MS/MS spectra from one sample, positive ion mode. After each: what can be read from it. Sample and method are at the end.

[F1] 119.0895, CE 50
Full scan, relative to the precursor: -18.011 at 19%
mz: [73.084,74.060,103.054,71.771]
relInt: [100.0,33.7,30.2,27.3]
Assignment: The ion is C5H12NO2+. What was isolated is the M+1 isotope of that ion. Observed at 0.6 min.

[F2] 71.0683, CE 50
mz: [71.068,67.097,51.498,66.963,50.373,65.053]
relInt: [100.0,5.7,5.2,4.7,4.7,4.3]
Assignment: The ion is C4H8N+. What was isolated is the M+1 isotope of that ion. Observed at 0.6 min.

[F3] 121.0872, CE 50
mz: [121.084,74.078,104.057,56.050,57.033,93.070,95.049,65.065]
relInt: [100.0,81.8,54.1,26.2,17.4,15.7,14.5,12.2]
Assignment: Fragments with one fitting formula: 93.070 C7H9+, 56.050 C3H6N+. No confident formula. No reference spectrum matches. The spectrum may be mixed. Observed at 0.6 min.

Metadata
Sample origin: Escherichia coli
Mass spectrometer: Thermo Orbitrap Exploris 240
Sample metadata: material: culture supernatant; time: 4 h; strain: clinical isolate; dose: 4x MIC
Title: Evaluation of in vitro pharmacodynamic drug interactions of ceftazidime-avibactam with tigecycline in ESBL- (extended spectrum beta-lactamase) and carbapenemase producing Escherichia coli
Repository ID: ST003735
